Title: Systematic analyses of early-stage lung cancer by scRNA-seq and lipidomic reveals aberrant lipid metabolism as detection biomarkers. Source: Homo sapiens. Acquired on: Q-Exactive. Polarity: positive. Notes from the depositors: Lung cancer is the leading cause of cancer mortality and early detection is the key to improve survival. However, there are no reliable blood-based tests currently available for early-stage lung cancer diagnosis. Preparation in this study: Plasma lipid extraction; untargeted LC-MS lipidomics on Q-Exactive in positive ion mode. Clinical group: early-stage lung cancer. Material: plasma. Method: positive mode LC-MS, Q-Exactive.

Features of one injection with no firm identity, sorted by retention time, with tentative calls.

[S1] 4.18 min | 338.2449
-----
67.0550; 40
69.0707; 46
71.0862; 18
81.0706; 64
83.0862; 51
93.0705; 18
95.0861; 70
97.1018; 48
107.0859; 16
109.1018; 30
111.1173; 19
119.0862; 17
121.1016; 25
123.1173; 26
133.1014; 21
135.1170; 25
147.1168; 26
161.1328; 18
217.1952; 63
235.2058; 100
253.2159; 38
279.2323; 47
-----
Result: Low-mass fragments fit 161.1328 C12H17+, 135.1170 C10H15+, 133.1014 C10H13+, 123.1173 C9H15+, 121.1016 C9H13+, 119.0862 C9H11+, 111.1173 C8H15+, 109.1018 C8H13+, 107.0859 C8H11+, 97.1018 C7H13+, 95.0861 C7H11+, 93.0705 C7H9+, 83.0862 C6H11+, 81.0706 C6H9+, 71.0862 C5H11+, 69.0707 C5H9+, 67.0550 C5H7+. Ranked ion formulas (unconfirmed): C18H32N3O3+ (score 0.16, explains 100%).

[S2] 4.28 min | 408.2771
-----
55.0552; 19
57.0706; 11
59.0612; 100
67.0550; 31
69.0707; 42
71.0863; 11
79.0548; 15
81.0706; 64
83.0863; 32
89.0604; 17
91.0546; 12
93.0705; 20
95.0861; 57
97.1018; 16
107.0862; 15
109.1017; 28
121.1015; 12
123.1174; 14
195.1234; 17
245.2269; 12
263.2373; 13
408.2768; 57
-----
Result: Low-mass fragments fit 123.1174 C9H15+, 121.1015 C9H13+, 109.1017 C8H13+, 107.0862 C8H11+, 97.1018 C7H13+, 95.0861 C7H11+, 93.0705 C7H9+, 91.0546 C7H7+, 89.0604 C4H9O2+, 83.0863 C6H11+, 81.0706 C6H9+, 79.0548 C6H7+, 71.0863 C5H11+, 69.0707 C5H9+, 67.0550 C5H7+, 59.0612 C2H7N2+, 57.0706 C4H9+, 55.0552 C4H7+. Often a marker: 89.0604 (polyethylene glycol unit); isomers are possible.

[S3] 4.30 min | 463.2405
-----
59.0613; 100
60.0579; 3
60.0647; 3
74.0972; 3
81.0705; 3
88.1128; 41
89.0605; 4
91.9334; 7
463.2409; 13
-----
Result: Low-mass fragments fit 88.1128 C5H14N+, 59.0613 C2H7N2+. Ranked ion formulas (unconfirmed): C28H35N2O2S+ (score 0.33, explains 80%).

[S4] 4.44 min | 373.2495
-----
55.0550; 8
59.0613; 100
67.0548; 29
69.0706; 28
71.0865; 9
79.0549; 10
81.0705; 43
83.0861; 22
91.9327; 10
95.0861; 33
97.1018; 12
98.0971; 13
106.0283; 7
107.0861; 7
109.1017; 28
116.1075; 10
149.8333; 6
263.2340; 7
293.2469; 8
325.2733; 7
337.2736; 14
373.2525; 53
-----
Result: Precursor loses HCl to 337.2736. Low-mass fragments fit 109.1017 C8H13+, 107.0861 C8H11+, 98.0971 C6H12N+, 97.1018 C7H13+, 95.0861 C7H11+, 83.0861 C6H11+, 81.0705 C6H9+, 79.0549 C6H7+, 71.0865 C5H11+, 69.0706 C5H9+, 67.0548 C5H7+, 59.0613 C2H7N2+, 55.0550 C4H7+. Ranked ion formulas (unconfirmed): C22H33N2O3+ (score 0.21, explains 89%).

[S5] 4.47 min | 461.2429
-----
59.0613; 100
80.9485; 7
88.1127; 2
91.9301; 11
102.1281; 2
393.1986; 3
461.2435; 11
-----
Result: Low-mass fragments fit 59.0613 C2H7N2+. Ranked ion formulas (unconfirmed): C28H33N2O4+ (score 0.15, explains 67%).

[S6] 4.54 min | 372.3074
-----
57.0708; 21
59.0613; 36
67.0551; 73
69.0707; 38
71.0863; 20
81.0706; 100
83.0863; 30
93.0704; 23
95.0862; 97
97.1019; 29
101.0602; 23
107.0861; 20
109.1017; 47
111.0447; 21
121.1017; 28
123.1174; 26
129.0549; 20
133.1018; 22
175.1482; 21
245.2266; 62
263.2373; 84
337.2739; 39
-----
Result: A weak lead: MG 18:2, C21H38O4, [M+NH4]+.
Peak formulas, by exact mass: 337.2739 = C21H37O3+ | 263.2373 = C18H31O+ | 245.2266 = C18H29+ | 175.1482 = C13H19+ | 133.1018 = C10H13+ | 129.0549 = C6H9O3+ | 123.1174 = C9H15+ | 121.1017 = C9H13+ | 111.0447 = C6H7O2+ | 109.1017 = C8H13+ | 107.0861 = C8H11+ | 101.0602 = C5H9O2+ | 97.1019 = C7H13+ | 95.0862 = C7H11+ | 93.0704 = C7H9+ | 83.0863 = C6H11+ | 81.0706 = C6H9+ | 71.0863 = C5H11+ | 69.0707 = C5H9+ | 67.0551 = C5H7+ | 57.0708 = C4H9+

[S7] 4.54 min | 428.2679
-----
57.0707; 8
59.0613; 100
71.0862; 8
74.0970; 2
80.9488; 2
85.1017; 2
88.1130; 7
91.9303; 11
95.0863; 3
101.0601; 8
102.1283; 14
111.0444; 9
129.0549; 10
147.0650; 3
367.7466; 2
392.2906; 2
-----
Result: Low-mass fragments fit 102.1283 C6H16N+, 88.1130 C5H14N+, 71.0862 C5H11+, 59.0613 C2H7N2+, 57.0707 C4H9+.

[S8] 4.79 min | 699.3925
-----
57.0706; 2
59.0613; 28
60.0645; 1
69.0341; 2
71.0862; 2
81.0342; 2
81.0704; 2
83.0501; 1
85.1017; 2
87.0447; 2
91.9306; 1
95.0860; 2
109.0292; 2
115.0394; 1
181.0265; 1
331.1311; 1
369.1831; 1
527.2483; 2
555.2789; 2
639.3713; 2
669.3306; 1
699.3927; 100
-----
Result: Low-mass fragments fit 95.0860 C7H11+, 87.0447 C4H7O2+, 85.1017 C6H13+, 81.0704 C6H9+, 71.0862 C5H11+, 59.0613 C2H7N2+, 57.0706 C4H9+.

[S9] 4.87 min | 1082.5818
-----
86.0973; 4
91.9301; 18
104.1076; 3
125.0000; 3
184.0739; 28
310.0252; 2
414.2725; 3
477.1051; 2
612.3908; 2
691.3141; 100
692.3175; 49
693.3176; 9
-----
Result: Best ion formula, uncertain: C70H76N5O6+. This ion alone may not settle the call.
Peak formulas, by exact mass: 86.0973 = C5H12N+

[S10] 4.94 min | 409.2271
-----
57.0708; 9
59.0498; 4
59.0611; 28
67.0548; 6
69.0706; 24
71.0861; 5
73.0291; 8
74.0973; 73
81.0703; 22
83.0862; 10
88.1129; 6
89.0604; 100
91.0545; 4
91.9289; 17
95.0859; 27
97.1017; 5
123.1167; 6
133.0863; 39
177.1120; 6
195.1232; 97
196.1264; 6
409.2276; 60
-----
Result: Low-mass fragments fit 97.1017 C7H13+, 95.0859 C7H11+, 89.0604 C4H9O2+, 88.1129 C5H14N+, 83.0862 C6H11+, 81.0703 C6H9+, 74.0973 C4H12N+, 73.0291 C3H5O2+, 69.0706 C5H9+, 67.0548 C5H7+, 59.0611 C2H7N2+, 57.0708 C4H9+. Often a marker: 89.0604 (polyethylene glycol unit); isomers are possible.

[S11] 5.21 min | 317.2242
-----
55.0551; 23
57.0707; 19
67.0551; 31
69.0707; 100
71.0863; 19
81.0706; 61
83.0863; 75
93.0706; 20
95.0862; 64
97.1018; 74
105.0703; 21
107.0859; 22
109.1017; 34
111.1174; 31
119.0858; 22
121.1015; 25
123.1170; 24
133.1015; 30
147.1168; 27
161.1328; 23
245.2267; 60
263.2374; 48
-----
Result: Low-mass fragments fit 161.1328 C12H17+, 147.1168 C11H15+, 133.1015 C10H13+, 123.1170 C9H15+, 121.1015 C9H13+, 119.0858 C9H11+, 111.1174 C8H15+, 109.1017 C8H13+, 107.0859 C8H11+, 105.0703 C8H9+, 97.1018 C7H13+, 95.0862 C7H11+, 93.0706 C7H9+, 83.0863 C6H11+, 81.0706 C6H9+, 71.0863 C5H11+, 69.0707 C5H9+, 67.0551 C5H7+, 57.0707 C4H9+, 55.0551 C4H7+.

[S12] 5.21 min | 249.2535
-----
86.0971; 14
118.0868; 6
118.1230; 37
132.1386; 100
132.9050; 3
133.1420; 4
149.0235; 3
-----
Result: Low-mass fragments fit 132.1386 C7H18NO+, 118.1230 C6H16NO+.

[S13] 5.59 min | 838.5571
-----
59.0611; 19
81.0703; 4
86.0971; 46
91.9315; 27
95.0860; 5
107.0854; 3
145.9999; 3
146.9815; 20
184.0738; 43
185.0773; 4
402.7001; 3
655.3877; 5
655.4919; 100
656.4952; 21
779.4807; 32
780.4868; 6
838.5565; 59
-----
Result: Low-mass fragments fit 95.0860 C7H11+, 86.0971 C5H12N+, 59.0611 C2H7N2+.

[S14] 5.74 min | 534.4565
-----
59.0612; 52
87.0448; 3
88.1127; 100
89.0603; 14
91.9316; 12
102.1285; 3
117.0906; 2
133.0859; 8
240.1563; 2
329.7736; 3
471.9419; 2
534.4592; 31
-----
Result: Low-mass fragments fit 89.0603 C4H9O2+, 88.1127 C5H14N+, 59.0612 C2H7N2+.

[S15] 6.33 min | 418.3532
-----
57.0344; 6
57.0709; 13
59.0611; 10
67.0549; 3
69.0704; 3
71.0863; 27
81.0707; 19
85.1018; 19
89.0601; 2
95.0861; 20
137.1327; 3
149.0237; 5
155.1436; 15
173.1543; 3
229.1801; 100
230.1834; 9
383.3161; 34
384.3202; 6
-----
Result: Best ion formula, uncertain: C23H48NO5+.
Peak formulas, by exact mass: 383.3161 = C23H43O4+ | 229.1801 = C13H25O3+ | 155.1436 = C10H19O+ | 95.0861 = C7H11+ | 85.1018 = C6H13+ | 81.0707 = C6H9+ | 71.0863 = C5H11+ | 57.0709 = C4H9+ | 57.0344 = C3H5O+
